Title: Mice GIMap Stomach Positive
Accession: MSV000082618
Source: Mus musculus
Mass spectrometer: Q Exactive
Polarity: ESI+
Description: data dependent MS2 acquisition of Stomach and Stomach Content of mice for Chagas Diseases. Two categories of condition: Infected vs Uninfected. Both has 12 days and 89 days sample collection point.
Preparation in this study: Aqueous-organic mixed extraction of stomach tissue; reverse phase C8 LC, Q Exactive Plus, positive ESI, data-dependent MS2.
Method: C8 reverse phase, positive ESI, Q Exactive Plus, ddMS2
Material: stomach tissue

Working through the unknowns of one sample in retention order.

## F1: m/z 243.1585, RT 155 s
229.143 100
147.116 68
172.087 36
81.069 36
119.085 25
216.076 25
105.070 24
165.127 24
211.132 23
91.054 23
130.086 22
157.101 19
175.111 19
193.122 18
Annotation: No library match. No formula scored well. Losses from the precursor: CH4O to 211.132. By mass alone: 172.087 C10H10N3+, 165.127 C11H17O+.

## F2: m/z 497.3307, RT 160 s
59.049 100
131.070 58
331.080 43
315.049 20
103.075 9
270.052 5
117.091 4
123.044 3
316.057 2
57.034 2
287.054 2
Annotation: C24H49O10+; most likely C24H48O10 as [M+H]+. No structure assigned.
Structure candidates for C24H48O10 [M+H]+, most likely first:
- CC(O)COC(C)COC(C)COC(C)COC(C)COC(C)COC(C)COC(C)C(=O)O (in silico) (0.18)
- CC(O)COC(C)COC(C)COC(C)C(=O)OC(C)COC(C)COC(C)COC(C)CO (0.05)
- CC(O)COC(C)COC(C)COC(C)COC(C)COC(C)COC(C)COCCC(=O)O (0.04)
- other (0.73)
Peak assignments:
- 131.070: C6H11O3+
- 117.091: C6H13O2+
- 103.075: C5H11O2+
- 59.049: C3H7O+

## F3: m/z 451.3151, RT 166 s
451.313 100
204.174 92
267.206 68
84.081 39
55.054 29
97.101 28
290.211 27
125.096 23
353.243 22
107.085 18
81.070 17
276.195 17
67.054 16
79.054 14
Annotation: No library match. Tentative formulas, best first: C25H43N2O5+ 0.83. If C25H43N2O5+: main product ions: 353.243 C19H33N2O4+, 290.211 C18H28NO2+, 276.195 C17H26NO2+, 267.206 C15H27N2O2+, 204.174 C14H22N+, 125.096 C8H13O+, 107.085 C8H11+, 97.101 C7H13+, 84.081 C5H10N+, 81.070 C6H9+, 79.054 C6H7+, 67.054 C5H7+, 55.054 C4H7+.

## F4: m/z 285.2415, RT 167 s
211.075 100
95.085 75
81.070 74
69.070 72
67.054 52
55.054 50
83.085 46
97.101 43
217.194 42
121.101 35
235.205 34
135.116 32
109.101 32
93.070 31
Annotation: Composition C17H33O3+; not identified further. Likely class: Fatty Acyls.
Peak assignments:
- 235.205: C16H27O+ (loss of CH6O2)
- 217.194: C16H25+ (loss of CH8O3)
- 135.116: C10H15+
- 121.101: C9H13+
- 109.101: C8H13+
- 97.101: C7H13+
- 95.085: C7H11+
- 93.070: C7H9+
- 83.085: C6H11+
- 81.070: C6H9+
- 69.070: C5H9+
- 67.054: C5H7+
- 55.054: C4H7+

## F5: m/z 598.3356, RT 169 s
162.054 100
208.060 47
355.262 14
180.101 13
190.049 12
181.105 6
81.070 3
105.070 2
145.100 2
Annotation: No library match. Tentative formulas, best first: C34H48NO8+ 0.81. If C34H48NO8+: main product ions: 355.262 C24H35O2+, 208.060 C10H10NO4+, 190.049 C10H8NO3+, 180.101 C10H14NO2+, 162.054 C9H8NO2+.

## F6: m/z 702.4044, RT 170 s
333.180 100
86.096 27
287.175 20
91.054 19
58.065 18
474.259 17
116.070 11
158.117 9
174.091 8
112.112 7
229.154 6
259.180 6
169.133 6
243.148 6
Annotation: C36H56N5O9+; most likely C36H55N5O9 as [M+H]+. No structure assigned. Likely class: Carboxylic acids and derivatives.
Peak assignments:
- 474.259: C25H36N3O6+
- 333.180: C18H25N2O4+
- 287.175: C17H23N2O2+
- 259.180: C16H23N2O+
- 243.148: C15H19N2O+
- 229.154: C11H21N2O3+
- 174.091: C11H12NO+
- 169.133: C9H17N2O+
- 158.117: C8H16NO2+
- 116.070: C5H10NO2+
- 112.112: C7H14N+
- 91.054: C7H7+
- 86.096: C5H12N+
- 58.065: C3H8N+

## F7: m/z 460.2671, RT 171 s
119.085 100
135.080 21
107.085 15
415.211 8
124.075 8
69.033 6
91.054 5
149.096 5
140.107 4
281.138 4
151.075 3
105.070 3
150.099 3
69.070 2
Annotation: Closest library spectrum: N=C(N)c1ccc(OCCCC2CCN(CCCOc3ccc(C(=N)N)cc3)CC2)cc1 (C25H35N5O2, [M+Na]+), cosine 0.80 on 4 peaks; too weak to name it. Tentative formulas, best first: C26H38NO6+ 0.47. By mass alone: 135.080 C9H11O+, 124.075 C7H10NO+, 119.085 C9H11+, 107.085 C8H11+, 91.054 C7H7+, 69.033 C4H5O+.

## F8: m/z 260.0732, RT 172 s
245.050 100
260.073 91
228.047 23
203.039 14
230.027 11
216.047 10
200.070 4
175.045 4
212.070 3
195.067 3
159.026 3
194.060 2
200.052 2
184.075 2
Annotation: C14H14NO2S+; most likely C14H13NO2S as [M+H]+. No structure assigned.
Peak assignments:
- 260.073: C14H14NO2S+ precursor
- 245.050: C13H11NO2S+•
- 230.027: C12H8NO2S+ (loss of C2H6)
- 228.047: C13H10NOS+ (loss of CH4O)
- 216.047: C12H10NOS+ (loss of C2H4O)
- 203.039: C11H9NOS+•

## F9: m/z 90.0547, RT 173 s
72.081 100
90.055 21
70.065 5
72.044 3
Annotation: Composition C3H8NO2+; not identified further. May be an in-source fragment. Some main peaks are unassigned, so the spectrum may be mixed.

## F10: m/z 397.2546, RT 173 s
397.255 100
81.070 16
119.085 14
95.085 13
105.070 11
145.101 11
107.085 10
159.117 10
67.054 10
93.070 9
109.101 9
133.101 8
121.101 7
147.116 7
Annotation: Best ion formula, uncertain: C20H38NaO6+. This ion alone may not settle the call.
Peak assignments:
- 397.255: C20H38NaO6+ precursor
- 159.117: C12H15+
- 147.116: C11H15+
- 145.101: C11H13+
- 133.101: C10H13+
- 121.101: C9H13+
- 119.085: C9H11+
- 109.101: C8H13+
- 107.085: C8H11+
- 105.070: C8H9+
- 95.085: C7H11+
- 93.070: C7H9+
- 81.070: C6H9+
- 67.054: C5H7+

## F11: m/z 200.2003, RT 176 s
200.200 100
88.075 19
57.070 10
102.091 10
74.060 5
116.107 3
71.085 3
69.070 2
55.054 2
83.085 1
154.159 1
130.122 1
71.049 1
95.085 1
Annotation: Likely Dodecanamide, CCCCCCCCCCCC(N)=O or a close isomer (C12H25NO, [M+H]+). Likely class: Fatty Acyls.
Structure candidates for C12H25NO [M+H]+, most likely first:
- Dodecanamide, CCCCCCCCCCCC(N)=O (0.76)
- other (0.24)
Peak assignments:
- 200.200: C12H26NO+ precursor
- 154.159: C10H20N+ (loss of C2H6O)
- 130.122: C7H16NO+ (loss of C5H10)
- 116.107: C6H14NO+ (loss of C6H12)
- 102.091: C5H12NO+ (loss of C7H14)
- 95.085: C7H11+
- 88.075: C4H10NO+
- 83.085: C6H11+
- 74.060: C3H8NO+
- 71.085: C5H11+
- 71.049: C4H7O+
- 69.070: C5H9+
- 57.070: C4H9+
- 55.054: C4H7+

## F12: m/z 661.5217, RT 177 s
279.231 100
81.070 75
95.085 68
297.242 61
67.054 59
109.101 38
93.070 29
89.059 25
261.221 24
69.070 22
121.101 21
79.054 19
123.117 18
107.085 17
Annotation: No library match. Tentative formulas, best first: C37H73O9+ 0.52. The first would be C37H72O9 as [M+H]+. If C37H73O9+: peaks explained: 297.242 C18H33O3+, 279.231 C18H31O2+, 261.221 C18H29O+, 123.117 C9H15+, 121.101 C9H13+, 109.101 C8H13+, 107.085 C8H11+, 95.085 C7H11+, 93.070 C7H9+, 81.070 C6H9+, 79.054 C6H7+, 69.070 C5H9+, 67.054 C5H7+.

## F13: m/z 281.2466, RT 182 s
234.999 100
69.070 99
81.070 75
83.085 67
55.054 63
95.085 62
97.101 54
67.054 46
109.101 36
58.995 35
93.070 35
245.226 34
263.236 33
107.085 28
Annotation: Composition C18H33O2+; not identified further. Likely class: Fatty Acyls.
Peak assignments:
- 263.236: C18H31O+ (loss of H2O)
- 245.226: C18H29+ (loss of 2 H2O)
- 109.101: C8H13+
- 107.085: C8H11+
- 97.101: C7H13+
- 95.085: C7H11+
- 93.070: C7H9+
- 83.085: C6H11+
- 81.070: C6H9+
- 69.070: C5H9+
- 67.054: C5H7+
- 55.054: C4H7+

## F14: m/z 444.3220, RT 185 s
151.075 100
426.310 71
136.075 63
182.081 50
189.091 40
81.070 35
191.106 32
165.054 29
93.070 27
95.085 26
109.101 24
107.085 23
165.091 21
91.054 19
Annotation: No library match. Tentative formulas, best first: C26H42N3O3+ 0.65. The first would be C26H41N3O3 as [M+H]+. If C26H42N3O3+: assigned ions: 426.310 C26H40N3O2+, 191.106 C12H15O2+, 189.091 C12H13O2+, 182.081 C9H12NO3+, 165.091 C10H13O2+, 165.054 C9H9O3+, 151.075 C9H11O2+, 136.075 C8H10NO+, 109.101 C8H13+, 107.085 C8H11+, 95.085 C7H11+, 93.070 C7H9+, 91.054 C7H7+, 81.070 C6H9+.

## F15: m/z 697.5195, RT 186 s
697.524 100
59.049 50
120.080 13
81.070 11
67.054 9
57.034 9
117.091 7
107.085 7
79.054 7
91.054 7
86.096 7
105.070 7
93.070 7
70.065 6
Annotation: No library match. No formula scored well. By mass alone: 120.080 C8H10N+, 117.091 C6H13O2+, 107.085 C8H11+, 105.070 C8H9+, 93.070 C7H9+, 91.054 C7H7+, 86.096 C5H12N+, 81.070 C6H9+, 79.054 C6H7+, 70.065 C4H8N+, 67.054 C5H7+, 59.049 C3H7O+, 57.034 C3H5O+.

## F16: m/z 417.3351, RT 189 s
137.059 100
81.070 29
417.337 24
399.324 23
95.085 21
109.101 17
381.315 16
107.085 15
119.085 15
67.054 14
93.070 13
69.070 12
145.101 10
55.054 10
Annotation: [M+H]+ of C27H44O3; a weak lead is Calcitriol, C=C1C(=CC=C2CCCC3(C)C2CCC3C(C)CCCC(C)(C)O)CC(O)CC1O or something close to it.
Structure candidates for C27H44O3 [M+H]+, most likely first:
- Calcitriol, C=C1C(=CC=C2CCCC3(C)C2CCC3C(C)CCCC(C)(C)O)CC(O)CC1O (0.40)
- Secalciferol, C=C1CCC(O)CC1=CC=C1CCCC2(C)C1CCC2C(C)CCC(O)C(C)(C)O (0.21)
- Tacalcitol, C=C1C(=CC=C2CCCC3(C)C2CCC3C(C)CCC(O)C(C)C)CC(O)CC1O (0.07)
- 20S,23-dihydroxycholecalciferol, C=C1CCC(O)CC1=CC=C1CCCC2(C)C1CCC2C(C)(O)CC(O)CC(C)C (0.05)
- C=C1CCC(O)CC1=CC=C1CCCC2(C)C1CCC2C(C)CCCC(C)(O)CO (0.04)
- other (0.23)
Peak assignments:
- 417.337: C27H45O3+ precursor
- 399.324: C27H43O2+ (loss of H2O)
- 381.315: C27H41O+ (loss of 2 H2O)
- 145.101: C11H13+
- 137.059: C8H9O2+
- 119.085: C9H11+
- 109.101: C8H13+
- 107.085: C8H11+
- 95.085: C7H11+
- 93.070: C7H9+
- 81.070: C6H9+
- 69.070: C5H9+
- 67.054: C5H7+
- 55.054: C4H7+

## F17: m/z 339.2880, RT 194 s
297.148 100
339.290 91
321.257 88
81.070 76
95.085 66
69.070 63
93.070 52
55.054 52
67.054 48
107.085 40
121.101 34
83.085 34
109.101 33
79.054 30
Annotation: Composition C21H39O3+; not identified further.
Peak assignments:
- 339.290: C21H39O3+ precursor
- 121.101: C9H13+
- 109.101: C8H13+
- 107.085: C8H11+
- 95.085: C7H11+
- 93.070: C7H9+
- 83.085: C6H11+
- 81.070: C6H9+
- 79.054: C6H7+
- 69.070: C5H9+
- 67.054: C5H7+
- 55.054: C4H7+

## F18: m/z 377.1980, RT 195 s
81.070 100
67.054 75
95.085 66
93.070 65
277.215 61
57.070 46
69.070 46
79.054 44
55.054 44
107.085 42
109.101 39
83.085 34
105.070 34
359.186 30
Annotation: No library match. Tentative formulas, best first: C20H30N2O3P+ 0.48; C21H30ClN2O2+ 0.47. By mass alone: 109.101 C8H13+, 107.085 C8H11+, 105.070 C8H9+, 95.085 C7H11+, 93.070 C7H9+, 83.085 C6H11+, 81.070 C6H9+, 79.054 C6H7+, 69.070 C5H9+, 67.054 C5H7+, 57.070 C4H9+, 55.054 C4H7+.

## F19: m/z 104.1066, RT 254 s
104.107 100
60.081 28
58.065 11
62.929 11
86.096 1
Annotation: Likely Choline, C[N+](C)(C)CCO or a close isomer (C5H14NO, [M]+). Likely class: Organonitrogen compounds.
Structure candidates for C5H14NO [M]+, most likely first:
- Choline, C[N+](C)(C)CCO (0.46)
- other (0.54)
Peak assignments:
- 104.107: C5H14NO+ precursor
- 86.096: C5H12N+ (loss of H2O)
- 60.081: C3H10N+ (loss of C2H4O)
- 58.065: C3H8N+ (loss of C2H6O)

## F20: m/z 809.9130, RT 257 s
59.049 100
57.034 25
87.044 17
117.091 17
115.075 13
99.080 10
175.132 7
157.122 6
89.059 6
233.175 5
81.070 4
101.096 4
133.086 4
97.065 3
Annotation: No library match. No formula scored well. By mass alone: 157.122 C9H17O2+, 117.091 C6H13O2+, 115.075 C6H11O2+, 99.080 C6H11O+, 89.059 C4H9O2+, 87.044 C4H7O2+, 59.049 C3H7O+, 57.034 C3H5O+.

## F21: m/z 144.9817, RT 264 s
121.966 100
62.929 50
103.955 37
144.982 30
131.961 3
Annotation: Reads as inorganic or metal-containing ion.

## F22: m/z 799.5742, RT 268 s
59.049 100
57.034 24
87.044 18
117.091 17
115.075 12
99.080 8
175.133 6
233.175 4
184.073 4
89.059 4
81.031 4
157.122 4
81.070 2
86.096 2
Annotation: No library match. No formula scored well. By mass alone: 117.091 C6H13O2+, 115.075 C6H11O2+, 99.080 C6H11O+, 87.044 C4H7O2+, 59.049 C3H7O+, 57.034 C3H5O+.

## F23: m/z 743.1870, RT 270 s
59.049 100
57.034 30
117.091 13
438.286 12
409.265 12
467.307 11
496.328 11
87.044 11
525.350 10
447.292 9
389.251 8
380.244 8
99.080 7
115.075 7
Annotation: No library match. No formula scored well. By mass alone: 117.091 C6H13O2+, 115.075 C6H11O2+, 99.080 C6H11O+, 87.044 C4H7O2+, 59.049 C3H7O+, 57.034 C3H5O+.

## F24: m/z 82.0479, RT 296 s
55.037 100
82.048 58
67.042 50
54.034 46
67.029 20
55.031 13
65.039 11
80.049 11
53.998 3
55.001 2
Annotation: Composition C4H5N2+; not identified further. What was isolated is the M+1 isotope of that ion.

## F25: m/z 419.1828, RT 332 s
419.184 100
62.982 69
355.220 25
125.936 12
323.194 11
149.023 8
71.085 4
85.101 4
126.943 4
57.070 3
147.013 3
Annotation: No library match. No formula scored well. By mass alone: 85.101 C6H13+, 71.085 C5H11+.

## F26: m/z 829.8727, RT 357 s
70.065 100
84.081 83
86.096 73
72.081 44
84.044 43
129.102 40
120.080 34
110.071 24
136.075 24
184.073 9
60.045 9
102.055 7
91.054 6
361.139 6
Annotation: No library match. No formula scored well. By mass alone: 136.075 C8H10NO+, 129.102 C6H13N2O+, 120.080 C8H10N+, 110.071 C5H8N3+, 102.055 C4H8NO2+, 91.054 C7H7+, 86.096 C5H12N+, 84.081 C5H10N+, 84.044 C4H6NO+, 72.081 C4H10N+, 70.065 C4H8N+, 60.045 C2H6NO+.

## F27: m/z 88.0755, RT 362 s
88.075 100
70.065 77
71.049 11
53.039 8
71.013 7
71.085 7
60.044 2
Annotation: C4H10NO+; most likely C4H9NO as [M+H]+. No structure assigned. This scan alone may not settle the call.
Structure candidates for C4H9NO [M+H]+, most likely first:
- 2-(1-Aziridinyl)ethanol, OCCN1CC1 (0.08)
- pyrrolidin-3-ol, OC1CCNC1 (0.04)
- other (0.88)
Peak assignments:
- 88.075: C4H10NO+ precursor
- 71.049: C4H7O+ (loss of NH3)
- 70.065: C4H8N+ (loss of H2O)
- 53.039: C4H5+ (loss of H2O + NH3)

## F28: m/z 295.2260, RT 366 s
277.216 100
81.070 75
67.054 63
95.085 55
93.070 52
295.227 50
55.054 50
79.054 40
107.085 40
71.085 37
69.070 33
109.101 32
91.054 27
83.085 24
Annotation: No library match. No formula scored well. Losses from the precursor: H2O to 277.216. By mass alone: 109.101 C8H13+, 107.085 C8H11+, 95.085 C7H11+, 93.070 C7H9+, 91.054 C7H7+, 83.085 C6H11+, 81.070 C6H9+, 79.054 C6H7+, 71.085 C5H11+, 69.070 C5H9+, 67.054 C5H7+, 55.054 C4H7+.

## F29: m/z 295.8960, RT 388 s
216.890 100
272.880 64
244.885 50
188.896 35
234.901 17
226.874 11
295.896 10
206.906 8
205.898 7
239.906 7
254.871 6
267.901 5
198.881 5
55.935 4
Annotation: Reads as inorganic or metal-containing ion.
